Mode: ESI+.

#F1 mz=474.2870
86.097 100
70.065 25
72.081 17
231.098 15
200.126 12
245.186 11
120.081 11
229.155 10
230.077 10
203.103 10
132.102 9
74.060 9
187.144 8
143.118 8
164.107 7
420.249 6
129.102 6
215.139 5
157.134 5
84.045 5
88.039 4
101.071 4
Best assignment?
Ion formula probably C21H40N5O7+. This scan alone may not settle the call. RT 2.2 min.
Peaks:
  m/z 245.186 C12H25N2O3+
  m/z 231.098 C9H15N2O5+
  m/z 230.077 C8H12N3O5+
  m/z 229.155 C11H21N2O3+
  m/z 215.139 C10H19N2O3+
  m/z 203.103 C8H15N2O4+
  m/z 187.144 C9H19N2O2+
  m/z 164.107 C10H14NO+
  m/z 157.134 C8H17N2O+
  m/z 143.118 C7H15N2O+
  m/z 132.102 C6H14NO2+
  m/z 101.071 C4H9N2O+
  m/z 88.039 C3H6NO2+
  m/z 86.097 C5H12N+
  m/z 84.045 C4H6NO+
  m/z 74.060 C3H8NO+
  m/z 72.081 C4H10N+
  m/z 70.065 C4H8N+

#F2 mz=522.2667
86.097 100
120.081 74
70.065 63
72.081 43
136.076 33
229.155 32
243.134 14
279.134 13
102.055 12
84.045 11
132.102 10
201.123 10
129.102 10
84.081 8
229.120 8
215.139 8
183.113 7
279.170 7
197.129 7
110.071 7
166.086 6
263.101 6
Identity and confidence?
Low-mass fragments fit 102.055 C4H8NO2+, 86.097 C5H12N+, 84.081 C5H10N+, 84.045 C4H6NO+, 72.081 C4H10N+, 70.065 C4H8N+. Possible markers: 86.097 (leucine or isoleucine immonium), 70.065 (proline immonium). No confident formula. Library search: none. RT 2.3 min.

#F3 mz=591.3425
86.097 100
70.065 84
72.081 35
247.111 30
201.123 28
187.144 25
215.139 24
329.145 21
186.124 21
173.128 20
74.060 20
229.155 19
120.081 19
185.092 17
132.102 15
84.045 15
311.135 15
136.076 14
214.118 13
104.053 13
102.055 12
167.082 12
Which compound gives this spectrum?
Low-mass fragments fit 102.055 C4H8NO2+, 86.097 C5H12N+, 84.045 C4H6NO+, 74.060 C3H8NO+, 72.081 C4H10N+, 70.065 C4H8N+. Possible markers: 86.097 (leucine or isoleucine immonium), 70.065 (proline immonium). No confident formula. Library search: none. RT 2.3 min.

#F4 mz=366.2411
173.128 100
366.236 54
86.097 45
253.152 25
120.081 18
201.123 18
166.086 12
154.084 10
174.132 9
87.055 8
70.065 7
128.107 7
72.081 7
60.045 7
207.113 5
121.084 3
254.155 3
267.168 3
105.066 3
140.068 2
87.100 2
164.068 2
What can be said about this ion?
Low-mass fragments fit 87.055 C3H7N2O+, 86.097 C5H12N+, 72.081 C4H10N+, 70.065 C4H8N+, 60.045 C2H6NO+. Possible markers: 86.097 (leucine or isoleucine immonium). No confident formula. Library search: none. RT 2.4 min.

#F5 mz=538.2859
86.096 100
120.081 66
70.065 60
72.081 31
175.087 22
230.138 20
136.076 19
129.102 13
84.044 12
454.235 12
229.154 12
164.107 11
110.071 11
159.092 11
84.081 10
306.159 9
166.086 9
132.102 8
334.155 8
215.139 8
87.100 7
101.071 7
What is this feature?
C23H41N5NaO8+; most likely C23H41N5O8 as [M+Na]+. No structure assigned. Another ion of the same compound would help confirm this. RT 2.4 min.
Peaks:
  m/z 175.087 C10H11N2O+
  m/z 166.086 C9H12NO2+
  m/z 164.107 C10H14NO+
  m/z 159.092 C10H11N2+
  m/z 136.076 C8H10NO+
  m/z 132.102 C6H14NO2+
  m/z 110.071 C5H8N3+
  m/z 101.071 C4H9N2O+
  m/z 86.096 C5H12N+
  m/z 84.081 C5H10N+
  m/z 84.044 C4H6NO+
  m/z 72.081 C4H10N+
  m/z 70.065 C4H8N+

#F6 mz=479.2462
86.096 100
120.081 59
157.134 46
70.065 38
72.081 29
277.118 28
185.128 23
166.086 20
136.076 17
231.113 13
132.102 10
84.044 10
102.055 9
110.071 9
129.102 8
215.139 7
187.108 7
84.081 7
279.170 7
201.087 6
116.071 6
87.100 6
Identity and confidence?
C23H35N4O7+; most likely C23H34N4O7 as [M+H]+. No structure assigned. This scan alone may not settle the call. RT 2.5 min.
Peaks:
  m/z 279.170 C15H23N2O3+
  m/z 277.118 C14H17N2O4+
  m/z 231.113 C13H15N2O2+
  m/z 215.139 C10H19N2O3+
  m/z 201.087 C8H13N2O4+
  m/z 187.108 C8H15N2O3+
  m/z 185.128 C9H17N2O2+
  m/z 166.086 C9H12NO2+
  m/z 157.134 C8H17N2O+
  m/z 136.076 C8H10NO+
  m/z 132.102 C6H14NO2+
  m/z 116.071 C5H10NO2+
  m/z 110.071 C5H8N3+
  m/z 102.055 C4H8NO2+
  m/z 86.096 C5H12N+
  m/z 84.081 C5H10N+
  m/z 84.044 C4H6NO+
  m/z 72.081 C4H10N+
  m/z 70.065 C4H8N+

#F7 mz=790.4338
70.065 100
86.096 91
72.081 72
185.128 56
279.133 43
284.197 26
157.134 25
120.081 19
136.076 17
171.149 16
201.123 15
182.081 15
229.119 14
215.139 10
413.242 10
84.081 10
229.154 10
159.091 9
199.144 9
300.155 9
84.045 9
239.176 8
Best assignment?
Low-mass fragments fit 86.096 C5H12N+, 84.081 C5H10N+, 84.045 C4H6NO+, 72.081 C4H10N+, 70.065 C4H8N+. Possible markers: 86.096 (leucine or isoleucine immonium), 70.065 (proline immonium). No confident formula. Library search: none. RT 2.6 min.

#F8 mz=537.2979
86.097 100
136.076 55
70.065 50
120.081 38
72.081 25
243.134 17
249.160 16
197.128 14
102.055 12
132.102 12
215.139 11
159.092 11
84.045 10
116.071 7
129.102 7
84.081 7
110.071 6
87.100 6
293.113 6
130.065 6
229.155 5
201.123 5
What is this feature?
Low-mass fragments fit 130.065 C9H8N+, 116.071 C5H10NO2+, 102.055 C4H8NO2+, 86.097 C5H12N+, 84.081 C5H10N+, 84.045 C4H6NO+, 72.081 C4H10N+, 70.065 C4H8N+. Possible markers: 86.097 (leucine or isoleucine immonium), 70.065 (proline immonium). Ranked ion formulas (unconfirmed): C28H45N2O6S+ (97% of fragment height). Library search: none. RT 2.6 min.

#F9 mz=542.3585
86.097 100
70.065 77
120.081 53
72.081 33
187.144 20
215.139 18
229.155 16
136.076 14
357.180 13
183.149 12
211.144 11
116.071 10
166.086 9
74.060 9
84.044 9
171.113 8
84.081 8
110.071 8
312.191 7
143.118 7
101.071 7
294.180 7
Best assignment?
C26H48N5O7+; most likely C26H47N5O7 as [M+H]+. No structure assigned. Likely class: Polypeptides. RT 2.7 min.
Peaks:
  m/z 312.191 C15H26N3O4+
  m/z 294.180 C15H24N3O3+
  m/z 229.155 C11H21N2O3+
  m/z 215.139 C10H19N2O3+
  m/z 211.144 C11H19N2O2+
  m/z 187.144 C9H19N2O2+
  m/z 183.149 C10H19N2O+
  m/z 171.113 C8H15N2O2+
  m/z 166.086 C9H12NO2+
  m/z 143.118 C7H15N2O+
  m/z 136.076 C8H10NO+
  m/z 116.071 C5H10NO2+
  m/z 110.071 C5H8N3+
  m/z 101.071 C4H9N2O+
  m/z 86.097 C5H12N+
  m/z 84.081 C5H10N+
  m/z 84.044 C4H6NO+
  m/z 74.060 C3H8NO+
  m/z 72.081 C4H10N+
  m/z 70.065 C4H8N+

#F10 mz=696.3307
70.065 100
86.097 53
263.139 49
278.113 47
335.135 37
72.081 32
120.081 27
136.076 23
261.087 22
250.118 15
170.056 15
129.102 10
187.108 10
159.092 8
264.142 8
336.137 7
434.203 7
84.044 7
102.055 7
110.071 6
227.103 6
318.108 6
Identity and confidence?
Ion formula probably C34H46N7O9+. RT 2.7 min.
Peaks:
  m/z 434.203 C20H28N5O6+
  m/z 263.139 C14H19N2O3+
  m/z 250.118 C12H16N3O3+
  m/z 187.108 C8H15N2O3+
  m/z 170.056 C6H8N3O3+
  m/z 159.092 C10H11N2+
  m/z 136.076 C8H10NO+
  m/z 110.071 C5H8N3+
  m/z 102.055 C4H8NO2+
  m/z 86.097 C5H12N+
  m/z 84.044 C4H6NO+
  m/z 72.081 C4H10N+
  m/z 70.065 C4H8N+
Chance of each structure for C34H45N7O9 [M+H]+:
  CC(C)C(NC(=O)CNC(=O)C(Cc1ccc(O)cc1)NC(=O)C(N)CC(N)=O)C(=O)N1CCCC1C(=O)NC(Cc1ccccc1)C(=O)O (in silico) 0.12
  not listed 0.88

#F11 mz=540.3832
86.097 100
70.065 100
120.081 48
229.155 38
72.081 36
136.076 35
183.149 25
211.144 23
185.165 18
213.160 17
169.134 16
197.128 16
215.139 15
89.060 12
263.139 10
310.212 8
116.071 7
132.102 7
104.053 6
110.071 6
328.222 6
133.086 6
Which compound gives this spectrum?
Low-mass fragments fit 116.071 C5H10NO2+, 89.060 C4H9O2+, 86.097 C5H12N+, 72.081 C4H10N+, 70.065 C4H8N+. Possible markers: 86.097 (leucine or isoleucine immonium), 70.065 (proline immonium). No confident formula. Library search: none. RT 2.8 min.

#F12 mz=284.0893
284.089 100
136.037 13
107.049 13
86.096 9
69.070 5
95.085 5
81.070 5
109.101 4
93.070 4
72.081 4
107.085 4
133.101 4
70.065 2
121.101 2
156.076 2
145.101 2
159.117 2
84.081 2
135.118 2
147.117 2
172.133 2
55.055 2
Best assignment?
Ion formula probably C14H15NNaO4+. RT 3.0 min.
Peaks:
  m/z 284.089 precursor
  m/z 159.117 C12H15+
  m/z 147.117 C11H15+
  m/z 145.101 C11H13+
  m/z 136.037 C5H7NNaO2+
  m/z 133.101 C10H13+
  m/z 121.101 C9H13+
  m/z 109.101 C8H13+
  m/z 107.085 C8H11+
  m/z 107.049 C7H7O+
  m/z 95.085 C7H11+
  m/z 93.070 C7H9+
  m/z 84.081 C5H10N+
  m/z 81.070 C6H9+
  m/z 72.081 C4H10N+
  m/z 70.065 C4H8N+
  m/z 69.070 C5H9+
  m/z 55.055 C4H7+

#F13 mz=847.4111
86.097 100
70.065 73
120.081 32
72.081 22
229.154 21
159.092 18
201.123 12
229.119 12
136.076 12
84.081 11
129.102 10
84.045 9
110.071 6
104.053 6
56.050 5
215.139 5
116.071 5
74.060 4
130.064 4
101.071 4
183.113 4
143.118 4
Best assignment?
Low-mass fragments fit 86.097 C5H12N+, 84.081 C5H10N+, 84.045 C4H6NO+, 72.081 C4H10N+, 70.065 C4H8N+, 56.050 C3H6N+. Possible markers: 86.097 (leucine or isoleucine immonium), 70.065 (proline immonium). No confident formula. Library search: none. RT 3.1 min.

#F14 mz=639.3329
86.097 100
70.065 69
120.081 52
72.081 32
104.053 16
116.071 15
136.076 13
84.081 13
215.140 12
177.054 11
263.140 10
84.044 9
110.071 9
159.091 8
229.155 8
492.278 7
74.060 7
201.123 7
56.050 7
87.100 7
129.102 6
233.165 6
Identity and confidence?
Low-mass fragments fit 159.091 C10H11N2+, 116.071 C5H10NO2+, 86.097 C5H12N+, 84.081 C5H10N+, 84.044 C4H6NO+, 74.060 C3H8NO+, 72.081 C4H10N+, 70.065 C4H8N+, 56.050 C3H6N+. Possible markers: 86.097 (leucine or isoleucine immonium), 70.065 (proline immonium). No confident formula. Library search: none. RT 3.2 min.

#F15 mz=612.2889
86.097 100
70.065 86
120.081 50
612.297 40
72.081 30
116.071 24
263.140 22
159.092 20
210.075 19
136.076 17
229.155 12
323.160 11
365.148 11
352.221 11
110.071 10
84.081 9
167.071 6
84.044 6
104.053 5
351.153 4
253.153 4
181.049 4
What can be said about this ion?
Low-mass fragments fit 116.071 C5H10NO2+, 86.097 C5H12N+, 84.081 C5H10N+, 84.044 C4H6NO+, 72.081 C4H10N+, 70.065 C4H8N+. Possible markers: 86.097 (leucine or isoleucine immonium), 70.065 (proline immonium). No confident formula. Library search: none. RT 3.3 min.

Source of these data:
Source: Mus musculus
Instrument: Q Exactive
Study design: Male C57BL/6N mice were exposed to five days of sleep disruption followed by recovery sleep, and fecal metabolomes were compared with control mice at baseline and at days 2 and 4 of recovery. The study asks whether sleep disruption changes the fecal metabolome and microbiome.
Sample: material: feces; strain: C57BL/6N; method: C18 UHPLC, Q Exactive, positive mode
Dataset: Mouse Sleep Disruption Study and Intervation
Keywords: Sleep Disruption
Repository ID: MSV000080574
